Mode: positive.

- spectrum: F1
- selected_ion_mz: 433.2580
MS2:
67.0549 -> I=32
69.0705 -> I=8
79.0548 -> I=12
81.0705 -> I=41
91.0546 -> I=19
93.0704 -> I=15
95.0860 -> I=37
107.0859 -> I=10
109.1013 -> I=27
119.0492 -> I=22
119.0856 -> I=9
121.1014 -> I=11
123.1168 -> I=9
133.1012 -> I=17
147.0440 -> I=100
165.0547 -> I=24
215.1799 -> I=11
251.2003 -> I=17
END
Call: Ion C25H37O6+, likely [M+H]+ of C25H36O6; structure open. Confidence 0.84. Collision energy 27.5.
Peak assignments: 251.2003: C16H27O2+ (loss of C9H10O4); 215.1799: C16H23+; 165.0547: C9H9O3+; 147.0440: C9H7O2+; 133.1012: C10H13+; 123.1168: C9H15+; 121.1014: C9H13+; 119.0856: C9H11+; 119.0492: C8H7O+; 109.1013: C8H13+; 107.0859: C8H11+; 95.0860: C7H11+; 93.0704: C7H9+; 91.0546: C7H7+; 81.0705: C6H9+; 79.0548: C6H7+; 69.0705: C5H9+; 67.0549: C5H7+

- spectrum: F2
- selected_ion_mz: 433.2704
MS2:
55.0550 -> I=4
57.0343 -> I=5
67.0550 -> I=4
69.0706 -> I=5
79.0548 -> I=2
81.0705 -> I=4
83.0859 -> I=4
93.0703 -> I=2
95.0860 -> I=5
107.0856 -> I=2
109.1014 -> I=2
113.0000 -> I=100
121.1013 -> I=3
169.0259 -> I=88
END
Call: Ranked ion formulas (unconfirmed): C22H42O6P+ 0.44. Collision energy 27.5.

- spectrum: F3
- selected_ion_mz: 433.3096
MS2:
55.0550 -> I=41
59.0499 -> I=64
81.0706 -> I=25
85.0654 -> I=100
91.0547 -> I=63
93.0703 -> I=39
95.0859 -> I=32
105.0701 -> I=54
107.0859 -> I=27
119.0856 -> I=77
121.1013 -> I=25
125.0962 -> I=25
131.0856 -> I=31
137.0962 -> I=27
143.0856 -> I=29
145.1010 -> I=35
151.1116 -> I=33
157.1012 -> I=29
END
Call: Ion formula probably C30H41O2+. Likely class: Prenol lipids. Confidence 0.81. Collision energy 27.5.
Structure candidates for C30H42O3 [M+H-H2O]+, most likely first: CC(C=CC=C(C)C=CC1=C(C)CC(O)CC1(C)C)=CC=CC=C(C)C=CC(=O)C(C)(C)O, p=6%; CC(C=CC=C(C)C=CC12OC1(C)CC(O)CC2(C)C)=CC=CC=C(C)C=CC=C(C)CO (in silico), p=5%; none of these, p=89%
Peak assignments: 157.1012: C12H13+; 151.1116: C10H15O+; 145.1010: C11H13+; 143.0856: C11H11+; 137.0962: C9H13O+; 131.0856: C10H11+; 125.0962: C8H13O+; 121.1013: C9H13+; 119.0856: C9H11+; 107.0859: C8H11+; 105.0701: C8H9+; 95.0859: C7H11+; 93.0703: C7H9+; 91.0547: C7H7+; 85.0654: C5H9O+; 81.0706: C6H9+; 59.0499: C3H7O+; 55.0550: C4H7+

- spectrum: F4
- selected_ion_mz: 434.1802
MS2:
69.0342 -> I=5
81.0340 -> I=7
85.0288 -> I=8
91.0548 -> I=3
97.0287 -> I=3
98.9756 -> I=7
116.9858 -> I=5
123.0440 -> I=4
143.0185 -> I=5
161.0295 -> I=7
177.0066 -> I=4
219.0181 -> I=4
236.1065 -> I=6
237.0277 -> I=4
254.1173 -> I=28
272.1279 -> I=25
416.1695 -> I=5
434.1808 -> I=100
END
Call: Ion C22H28NO8+, likely [M+H]+ of C22H27NO8; structure open. Confidence 0.77. Collision energy 27.5.
Structure candidates for C22H27NO8 [M+H]+, most likely first: OCC1OC(OC2C=CC3=CCN4CCc5cc(O)c(O)cc5C34C2)C(O)C(O)C1O (in silico), p=13%; none of these, p=87%
Peak assignments: 434.1808: C22H28NO8+ (precursor); 416.1695: C22H26NO7+ (loss of H2O); 272.1279: C16H18NO3+ (loss of C6H10O5); 254.1173: C16H16NO2+ (loss of C6H12O6); 237.0277: C10H7NO6+•; 236.1065: C16H14NO+ (loss of C6H14O7); 143.0185: C2H7O7+; 123.0440: C7H7O2+; 97.0287: C5H5O2+; 91.0548: C7H7+; 85.0288: C4H5O2+; 81.0340: C5H5O+; 69.0342: C4H5O+

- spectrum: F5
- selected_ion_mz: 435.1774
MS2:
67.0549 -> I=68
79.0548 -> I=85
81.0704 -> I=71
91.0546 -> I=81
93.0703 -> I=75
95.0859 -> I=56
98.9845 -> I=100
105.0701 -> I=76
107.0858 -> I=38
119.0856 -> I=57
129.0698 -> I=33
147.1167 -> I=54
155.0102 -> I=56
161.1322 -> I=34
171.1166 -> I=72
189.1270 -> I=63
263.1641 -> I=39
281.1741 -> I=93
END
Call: Ranked ion formulas (unconfirmed): C19H32O9P+ 0.62; C24H28NaO6+ 0.30. If right, neutral C19H31O9P, [M+H]+. Under C19H32O9P+: assigned ions: 281.1741 C16H25O4+, 263.1641 C16H23O3+, 189.1270 C13H17O+, 171.1166 C13H15+, 161.1322 C12H17+, 155.0102 C3H8O5P+, 147.1167 C11H15+, 129.0698 C10H9+, 119.0856 C9H11+, 107.0858 C8H11+, 105.0701 C8H9+, 98.9845 H4O4P+, 95.0859 C7H11+, 93.0703 C7H9+, 91.0546 C7H7+, 81.0704 C6H9+, 79.0548 C6H7+, 67.0549 C5H7+. Collision energy 27.5.

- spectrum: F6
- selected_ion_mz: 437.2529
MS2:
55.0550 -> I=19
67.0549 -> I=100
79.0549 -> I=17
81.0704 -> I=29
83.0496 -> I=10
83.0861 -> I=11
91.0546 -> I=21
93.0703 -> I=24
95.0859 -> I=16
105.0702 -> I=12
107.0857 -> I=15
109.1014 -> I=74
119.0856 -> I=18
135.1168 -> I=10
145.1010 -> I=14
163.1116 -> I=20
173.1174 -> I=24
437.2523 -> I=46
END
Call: Ion formula probably C24H37O7+. Confidence 0.59. Collision energy 27.5.
Peak assignments: 437.2523: C24H37O7+ (precursor); 173.1174: C9H17O3+; 163.1116: C11H15O+; 145.1010: C11H13+; 135.1168: C10H15+; 119.0856: C9H11+; 109.1014: C8H13+; 107.0857: C8H11+; 105.0702: C8H9+; 95.0859: C7H11+; 93.0703: C7H9+; 91.0546: C7H7+; 83.0861: C6H11+; 83.0496: C5H7O+; 81.0704: C6H9+; 79.0549: C6H7+; 67.0549: C5H7+; 55.0550: C4H7+

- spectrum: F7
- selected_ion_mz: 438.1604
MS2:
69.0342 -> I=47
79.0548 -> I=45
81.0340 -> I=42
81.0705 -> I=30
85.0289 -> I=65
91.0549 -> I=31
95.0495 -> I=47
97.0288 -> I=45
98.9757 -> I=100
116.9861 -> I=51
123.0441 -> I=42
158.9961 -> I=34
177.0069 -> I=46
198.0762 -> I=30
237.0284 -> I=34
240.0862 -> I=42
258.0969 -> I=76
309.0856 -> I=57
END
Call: Ion formula probably C17H28NO12+. Confidence 0.59. Collision energy 27.5.
Peak assignments: 258.0969: C11H16NO6+ (loss of C6H12O6); 240.0862: C11H14NO5+ (loss of C6H14O7); 198.0762: C9H12NO4+; 123.0441: C7H7O2+; 97.0288: C5H5O2+; 95.0495: C6H7O+; 91.0549: C7H7+; 85.0289: C4H5O2+; 81.0705: C6H9+; 81.0340: C5H5O+; 79.0548: C6H7+; 69.0342: C4H5O+

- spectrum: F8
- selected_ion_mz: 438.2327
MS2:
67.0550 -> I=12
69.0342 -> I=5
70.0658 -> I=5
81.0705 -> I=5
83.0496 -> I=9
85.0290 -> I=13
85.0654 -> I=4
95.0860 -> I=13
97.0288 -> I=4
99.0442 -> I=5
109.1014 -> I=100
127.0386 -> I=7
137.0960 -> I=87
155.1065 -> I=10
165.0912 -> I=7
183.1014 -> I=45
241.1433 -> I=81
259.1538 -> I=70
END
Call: Ion formula probably C19H36NO10+. Confidence 0.60. Collision energy 27.5.
Peak assignments: 259.1538: C13H23O5+ (loss of C6H13NO5); 241.1433: C13H21O4+ (loss of C6H15NO6); 183.1014: C10H15O3+; 165.0912: C10H13O2+; 155.1065: C9H15O2+; 137.0960: C9H13O+; 127.0386: C6H7O3+; 109.1014: C8H13+; 99.0442: C5H7O2+; 95.0860: C7H11+; 85.0290: C4H5O2+; 83.0496: C5H7O+; 81.0705: C6H9+; 69.0342: C4H5O+; 67.0550: C5H7+

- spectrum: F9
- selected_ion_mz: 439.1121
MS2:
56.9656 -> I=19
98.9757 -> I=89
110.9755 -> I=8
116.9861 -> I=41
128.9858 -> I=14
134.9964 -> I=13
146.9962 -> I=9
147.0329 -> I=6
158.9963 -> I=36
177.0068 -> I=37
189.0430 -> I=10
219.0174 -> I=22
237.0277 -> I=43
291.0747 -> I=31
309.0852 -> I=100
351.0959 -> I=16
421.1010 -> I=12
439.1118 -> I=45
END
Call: Reads as calcium adduct ion (CaC15H27O12+). Confidence 0.79. Collision energy 27.5.

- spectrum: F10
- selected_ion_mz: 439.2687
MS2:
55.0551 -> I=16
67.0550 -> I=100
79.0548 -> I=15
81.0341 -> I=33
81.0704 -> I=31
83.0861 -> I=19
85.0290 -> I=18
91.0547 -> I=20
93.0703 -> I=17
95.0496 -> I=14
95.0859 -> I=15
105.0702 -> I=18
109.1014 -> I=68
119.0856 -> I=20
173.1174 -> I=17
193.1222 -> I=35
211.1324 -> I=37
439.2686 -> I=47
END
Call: Ion C24H39O7+, likely [M+H]+ of C24H38O7; structure open. Confidence 0.75. Collision energy 27.5.
Peak assignments: 439.2686: C24H39O7+ (precursor); 211.1324: C12H19O3+; 193.1222: C12H17O2+; 173.1174: C9H17O3+; 119.0856: C9H11+; 109.1014: C8H13+; 105.0702: C8H9+; 95.0859: C7H11+; 95.0496: C6H7O+; 93.0703: C7H9+; 91.0547: C7H7+; 85.0290: C4H5O2+; 83.0861: C6H11+; 81.0704: C6H9+; 81.0341: C5H5O+; 79.0548: C6H7+; 67.0550: C5H7+; 55.0551: C4H7+

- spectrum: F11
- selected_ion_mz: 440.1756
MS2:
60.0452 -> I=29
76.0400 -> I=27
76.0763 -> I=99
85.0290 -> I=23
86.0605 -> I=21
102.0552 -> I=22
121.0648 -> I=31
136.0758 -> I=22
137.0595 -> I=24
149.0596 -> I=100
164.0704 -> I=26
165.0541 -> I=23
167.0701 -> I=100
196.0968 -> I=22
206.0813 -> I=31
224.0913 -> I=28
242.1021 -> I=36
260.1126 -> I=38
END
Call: Ion C17H30NO12+, likely [M+H]+ of C17H29NO12; structure open. Confidence 0.71. Collision energy 27.5.
Peak assignments: 260.1126: C11H18NO6+ (loss of C6H12O6); 242.1021: C11H16NO5+ (loss of C6H14O7); 224.0913: C11H14NO4+; 206.0813: C11H12NO3+; 196.0968: C10H14NO3+; 167.0701: C9H11O3+; 165.0541: C9H9O3+; 164.0704: C9H10NO2+; 149.0596: C9H9O2+; 137.0595: C8H9O2+; 136.0758: C8H10NO+; 121.0648: C8H9O+; 102.0552: C4H8NO2+; 86.0605: C4H8NO+; 85.0290: C4H5O2+; 76.0763: C3H10NO+; 76.0400: C2H6NO2+; 60.0452: C2H6NO+

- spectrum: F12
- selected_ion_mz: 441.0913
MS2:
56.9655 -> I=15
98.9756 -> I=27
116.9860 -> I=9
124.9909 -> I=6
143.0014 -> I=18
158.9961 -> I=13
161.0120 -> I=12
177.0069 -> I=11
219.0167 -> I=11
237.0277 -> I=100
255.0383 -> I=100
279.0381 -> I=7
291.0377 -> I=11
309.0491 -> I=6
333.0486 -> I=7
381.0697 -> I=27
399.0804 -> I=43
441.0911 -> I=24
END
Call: Reads as metal adduct ion. Confidence 0.64. Collision energy 27.5.

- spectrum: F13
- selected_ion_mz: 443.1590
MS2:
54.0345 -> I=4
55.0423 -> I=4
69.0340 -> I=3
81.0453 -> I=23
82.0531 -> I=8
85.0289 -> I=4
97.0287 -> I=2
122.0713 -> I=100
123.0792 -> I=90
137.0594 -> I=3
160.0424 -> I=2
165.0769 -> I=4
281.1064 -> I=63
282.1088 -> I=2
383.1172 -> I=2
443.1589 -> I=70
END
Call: Ion formula probably C18H27N4O7S+. Confidence 0.67. Collision energy 27.5.
Structure candidates for C18H26N4O7S [M+H]+, most likely first: Cc1ncc(Cn2c(C)c(CCOC3OC(CO)C(O)C(O)C3O)sc2=O)c(N)n1 (in silico), p=17%; none of these, p=83%
Peak assignments: 443.1589: C18H27N4O7S+ (precursor); 281.1064: C12H17N4O2S+ (loss of C6H10O5); 165.0769: C7H9N4O+; 123.0792: C6H9N3+•; 122.0713: C6H8N3+; 81.0453: C4H5N2+

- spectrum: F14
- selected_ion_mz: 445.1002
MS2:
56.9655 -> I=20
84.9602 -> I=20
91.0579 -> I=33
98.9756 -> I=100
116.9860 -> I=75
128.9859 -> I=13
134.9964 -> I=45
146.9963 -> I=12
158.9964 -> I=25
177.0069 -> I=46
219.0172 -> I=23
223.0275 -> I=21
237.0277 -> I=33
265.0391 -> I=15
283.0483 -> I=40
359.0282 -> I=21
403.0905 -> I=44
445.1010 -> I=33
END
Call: Reads as calcium adduct ion (CaC17H25O11+). Confidence 0.53. Collision energy 27.5.

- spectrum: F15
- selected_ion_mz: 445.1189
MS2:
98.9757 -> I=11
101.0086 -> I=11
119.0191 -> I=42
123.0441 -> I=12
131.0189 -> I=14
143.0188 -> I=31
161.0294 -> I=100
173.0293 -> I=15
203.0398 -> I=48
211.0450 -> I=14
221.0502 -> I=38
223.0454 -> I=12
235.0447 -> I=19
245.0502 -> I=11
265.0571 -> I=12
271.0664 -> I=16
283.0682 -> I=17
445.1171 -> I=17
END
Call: Losses from the precursor: C6H12O6 to 265.0571. By mass alone: 123.0441 C7H7O2+. Collision energy 27.5.

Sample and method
Study organism: Catalpa ovata
MS platform: Q Exactive
Title: Reference metabolome of Catalpa ovata, several tissues, redundant spectra removed
